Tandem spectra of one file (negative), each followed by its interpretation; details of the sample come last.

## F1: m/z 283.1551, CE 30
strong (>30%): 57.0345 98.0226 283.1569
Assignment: The ion is C15H23O5-. A better scan would help confirm this. Confidence 0.96. The spectrum may be mixed. Observed at 13.3 min.
Annotated peaks: 57.0345 C3H5O- | 283.1569 C15H23O5- (precursor)

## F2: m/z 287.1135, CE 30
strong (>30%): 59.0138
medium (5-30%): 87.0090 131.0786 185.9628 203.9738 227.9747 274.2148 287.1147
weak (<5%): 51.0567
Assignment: Tentative composition C13H19O7-. Confidence 0.56. The spectrum may be mixed. Observed at 13.3 min.
Annotated peaks: 59.0138 C2H3O2- | 87.0090 C3H3O3- | 287.1147 C13H19O7- (precursor)

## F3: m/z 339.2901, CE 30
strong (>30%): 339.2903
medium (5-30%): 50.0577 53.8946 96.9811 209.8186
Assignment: Tentative composition C21H39O3-. The spectrum may be mixed. Observed at 13.3 min.

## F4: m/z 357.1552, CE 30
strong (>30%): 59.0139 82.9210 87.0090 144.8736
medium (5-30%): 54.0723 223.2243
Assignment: Tentative composition C17H25O8-. Confidence 0.65. The spectrum may be mixed. Observed at 13.3 min.
Annotated peaks: 59.0139 C2H3O2- | 87.0090 C3H3O3-

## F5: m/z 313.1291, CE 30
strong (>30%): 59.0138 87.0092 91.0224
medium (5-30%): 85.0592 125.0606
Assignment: Tentative composition C15H21O7-. A better scan would help confirm this. Confidence 0.87. The spectrum may be mixed. Observed at 13.3 min.
Annotated peaks: 59.0138 C2H3O2- | 87.0092 C3H3O3- | 125.0606 C7H9O2-

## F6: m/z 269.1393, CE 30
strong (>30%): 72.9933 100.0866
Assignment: Tentative composition C14H21O5-. A better scan would help confirm this. Confidence 0.71. The spectrum may be mixed. Observed at 13.3 min.
Annotated peaks: 72.9933 C2HO3-

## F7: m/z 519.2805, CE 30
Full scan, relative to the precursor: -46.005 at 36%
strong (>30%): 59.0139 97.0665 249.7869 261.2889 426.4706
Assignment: Tentative composition C25H43O11-. This ion alone may not settle the call. Confidence 0.77. Observed at 13.3 min.
Annotated peaks: 59.0139 C2H3O2- | 97.0665 C6H9O-

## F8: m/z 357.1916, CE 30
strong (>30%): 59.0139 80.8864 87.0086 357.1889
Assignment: The ion is C18H29O7-. A better scan would help confirm this. Confidence 0.97. The spectrum may be mixed. Observed at 13.3 min.
Annotated peaks: 59.0139 C2H3O2- | 87.0086 C3H3O3- | 357.1889 C18H29O7- (precursor)

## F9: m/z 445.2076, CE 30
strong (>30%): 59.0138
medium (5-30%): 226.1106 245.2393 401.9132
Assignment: Tentative composition C21H33O10-. A better scan would help confirm this. Confidence 0.86. The spectrum may be mixed. Observed at 13.3 min.
Annotated peaks: 59.0138 C2H3O2-

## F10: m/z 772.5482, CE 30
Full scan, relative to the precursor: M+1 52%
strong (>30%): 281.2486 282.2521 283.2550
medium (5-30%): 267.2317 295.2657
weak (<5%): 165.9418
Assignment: Tentative composition C42H79NO9P-. Observed at 13.3 min.

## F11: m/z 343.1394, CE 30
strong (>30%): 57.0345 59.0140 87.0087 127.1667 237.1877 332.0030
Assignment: Tentative composition C16H23O8-. Confidence 0.65. The spectrum may be mixed. Observed at 13.3 min.
Annotated peaks: 57.0345 C3H5O- | 59.0140 C2H3O2- | 87.0087 C3H3O3-

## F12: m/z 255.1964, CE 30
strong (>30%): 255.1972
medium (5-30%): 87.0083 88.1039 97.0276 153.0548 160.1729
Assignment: The ion is C15H27O3-. The spectrum may be mixed. Observed at 13.3 min.

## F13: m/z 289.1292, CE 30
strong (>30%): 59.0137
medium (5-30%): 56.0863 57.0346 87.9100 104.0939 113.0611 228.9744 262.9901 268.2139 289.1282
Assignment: The ion is C13H21O7-. A better scan would help confirm this. Confidence 0.90. The spectrum may be mixed. Observed at 13.3 min.
Annotated peaks: 57.0346 C3H5O- | 59.0137 C2H3O2- | 113.0611 C6H9O2- | 289.1282 C13H21O7- (precursor)

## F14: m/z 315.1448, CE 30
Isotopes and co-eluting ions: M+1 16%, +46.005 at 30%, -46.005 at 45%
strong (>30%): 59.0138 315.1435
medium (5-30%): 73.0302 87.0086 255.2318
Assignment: The ion is C15H23O7-. A better scan would help confirm this. Confidence 0.93. Observed at 13.3 min.
Annotated peaks: 59.0138 C2H3O2- | 73.0302 C3H5O2- | 87.0086 C3H3O3- | 315.1435 C15H23O7- (precursor)

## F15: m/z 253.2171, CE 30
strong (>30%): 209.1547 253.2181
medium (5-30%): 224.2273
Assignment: Ion C16H29O2-, likely [M-H]- of C16H30O2; structure open. A better scan would help confirm this. Confidence 0.70. The spectrum may be mixed. Observed at 13.3 min.
Annotated peaks: 209.1547 C13H21O2- (C3H8 lost) | 253.2181 C16H29O2- (precursor)

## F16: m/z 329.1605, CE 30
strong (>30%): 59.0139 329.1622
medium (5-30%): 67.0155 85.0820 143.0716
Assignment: Tentative composition C16H25O7-. Confidence 0.54. The spectrum may be mixed. Observed at 13.3 min.
Annotated peaks: 59.0139 C2H3O2- | 143.0716 C7H11O3- | 329.1622 C16H25O7- (precursor)

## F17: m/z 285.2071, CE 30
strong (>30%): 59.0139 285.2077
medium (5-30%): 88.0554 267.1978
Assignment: Ion C16H29O4-, likely [M-H]- of C16H30O4; structure open. Confidence 0.70. The spectrum may be mixed. Observed at 13.3 min.
Annotated peaks: 59.0139 C2H3O2- | 285.2077 C16H29O4- (precursor)

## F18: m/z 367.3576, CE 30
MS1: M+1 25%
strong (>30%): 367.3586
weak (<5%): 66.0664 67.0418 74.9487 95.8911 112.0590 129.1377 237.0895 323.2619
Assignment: Tentative composition C24H47O2-. Observed at 13.3 min.

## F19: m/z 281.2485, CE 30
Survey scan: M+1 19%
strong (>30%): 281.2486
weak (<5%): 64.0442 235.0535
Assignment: Tentative composition C18H33O2-. A better scan would help confirm this. Observed at 13.2 min.

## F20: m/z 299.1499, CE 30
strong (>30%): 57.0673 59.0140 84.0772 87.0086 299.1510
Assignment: The ion is C15H23O6-. A better scan would help confirm this. Confidence 0.94. The spectrum may be mixed. Observed at 13.3 min.
Annotated peaks: 59.0140 C2H3O2- | 87.0086 C3H3O3- | 299.1510 C15H23O6- (precursor)

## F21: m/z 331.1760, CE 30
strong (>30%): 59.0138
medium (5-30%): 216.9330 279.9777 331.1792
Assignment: Tentative composition C16H27O7-. Confidence 0.76. The spectrum may be mixed. Observed at 13.3 min.
Annotated peaks: 59.0138 C2H3O2- | 331.1792 C16H27O7- (precursor)

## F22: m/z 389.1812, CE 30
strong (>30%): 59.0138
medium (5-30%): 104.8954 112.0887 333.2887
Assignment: Tentative composition C18H29O9-. Confidence 0.90. The spectrum may be mixed. Observed at 13.3 min.
Annotated peaks: 59.0138 C2H3O2-

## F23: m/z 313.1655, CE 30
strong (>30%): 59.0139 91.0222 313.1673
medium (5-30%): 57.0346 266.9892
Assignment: Tentative composition C16H25O6-. A better scan would help confirm this. Confidence 0.88. The spectrum may be mixed. Observed at 13.3 min.
Annotated peaks: 57.0346 C3H5O- | 59.0139 C2H3O2- | 313.1673 C16H25O6- (precursor)

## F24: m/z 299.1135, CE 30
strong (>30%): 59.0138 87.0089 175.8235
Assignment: Tentative composition C14H19O7-. Confidence 0.54. The spectrum may be mixed. Observed at 13.3 min.
Annotated peaks: 59.0138 C2H3O2- | 87.0089 C3H3O3-

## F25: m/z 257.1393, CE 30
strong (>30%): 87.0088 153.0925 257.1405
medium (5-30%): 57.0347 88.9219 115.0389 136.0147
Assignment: The ion is C13H21O5-. A better scan would help confirm this. Confidence 0.97. The spectrum may be mixed. Observed at 13.3 min.
Annotated peaks: 57.0347 C3H5O- | 87.0088 C3H3O3- | 153.0925 C9H13O2- | 257.1405 C13H21O5- (precursor)

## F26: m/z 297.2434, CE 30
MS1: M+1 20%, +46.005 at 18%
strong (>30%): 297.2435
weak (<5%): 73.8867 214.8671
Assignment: The ion is C18H33O3-. A better scan would help confirm this. Observed at 13.3 min.

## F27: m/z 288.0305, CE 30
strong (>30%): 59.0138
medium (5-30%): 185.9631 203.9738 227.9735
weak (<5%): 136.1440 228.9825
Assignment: Candidate ion formulas, none certain: C11H12Cl2N3O2- (94% of fragment height). The first would be C11H13Cl2N3O2 as [M-H]-. If C11H12Cl2N3O2-: fragment formulas: 227.9735 C8H4Cl2N3O-, 203.9738 C6H4Cl2N3O-, 185.9631 C6H2Cl2N3-, 59.0138 C2H3O2-. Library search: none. The spectrum may be mixed. Observed at 13.3 min.

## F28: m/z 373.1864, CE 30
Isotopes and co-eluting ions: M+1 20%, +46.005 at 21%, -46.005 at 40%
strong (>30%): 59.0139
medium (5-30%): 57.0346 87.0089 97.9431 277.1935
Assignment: Tentative composition C18H29O8-. Confidence 0.89. Observed at 13.3 min.
Annotated peaks: 57.0346 C3H5O- | 59.0139 C2H3O2- | 87.0089 C3H3O3-

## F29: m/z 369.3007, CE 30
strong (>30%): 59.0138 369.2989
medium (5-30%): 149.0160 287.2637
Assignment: The ion is C22H41O4-. The spectrum may be mixed. Observed at 13.3 min.

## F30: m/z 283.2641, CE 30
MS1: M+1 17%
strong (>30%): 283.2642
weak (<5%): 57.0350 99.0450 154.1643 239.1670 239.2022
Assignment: Tentative composition C18H35O2-. Confidence 0.86. Observed at 13.2 min.
Annotated peaks: 57.0350 C3H5O- | 99.0450 C5H7O2- | 239.2022 C15H27O2- (C3H8 lost) | 283.2642 C18H35O2- (precursor)

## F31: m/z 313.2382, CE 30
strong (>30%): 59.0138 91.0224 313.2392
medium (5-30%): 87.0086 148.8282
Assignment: Tentative composition C18H33O4-. Confidence 0.57. The spectrum may be mixed. Observed at 13.3 min.
Annotated peaks: 59.0138 C2H3O2- | 87.0086 C3H3O3- | 313.2392 C18H33O4- (precursor)

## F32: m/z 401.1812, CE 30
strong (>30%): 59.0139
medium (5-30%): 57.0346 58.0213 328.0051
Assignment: Tentative composition C19H29O9-. Confidence 0.85. The spectrum may be mixed. Observed at 13.3 min.
Annotated peaks: 57.0346 C3H5O- | 59.0139 C2H3O2-

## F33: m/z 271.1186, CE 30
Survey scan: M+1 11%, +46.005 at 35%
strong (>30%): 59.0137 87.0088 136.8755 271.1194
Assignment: Tentative composition C13H19O6-. Confidence 0.85. Observed at 13.3 min.
Annotated peaks: 59.0137 C2H3O2- | 87.0088 C3H3O3- | 271.1194 C13H19O6- (precursor)

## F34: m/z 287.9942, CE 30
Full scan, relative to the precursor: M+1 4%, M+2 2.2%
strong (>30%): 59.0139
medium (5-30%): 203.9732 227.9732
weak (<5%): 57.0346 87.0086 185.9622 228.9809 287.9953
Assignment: Mass differences fit C2H4O2 to 227.9732. Candidate ion formulas, none certain: C8H8N3O5P2- (100% of fragment height); C6H11NO8PS- (100% of fragment height). The first would be C8H9N3O5P2 as [M-H]-. If C8H8N3O5P2-: main product ions: 227.9732 C6H4N3O3P2-, 203.9732 C4H4N3O3P2-, 59.0139 C2H3O2-. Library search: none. Observed at 13.3 min.

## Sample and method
Organism: Caenorhabditis elegans
Acquired on: Thermo Orbitrap ID-X Tribrid
Preparation in this study: ~5,000 day 1 adult worms, Folch extraction with LipidSplash standards; reversed phase C18 UHPLC (Accucore), Orbitrap ID-X, positive and negative ESI, data-dependent MS2.
Study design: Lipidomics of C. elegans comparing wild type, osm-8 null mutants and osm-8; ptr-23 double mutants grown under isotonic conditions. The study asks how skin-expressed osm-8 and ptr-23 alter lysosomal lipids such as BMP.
Time: day 1 adult
Method: negative mode lipidomics, C18
Medium: NGM plates with OP50, 51 mM NaCl
Genotype: wild type
Material: whole worms (day 1 adults)
Study: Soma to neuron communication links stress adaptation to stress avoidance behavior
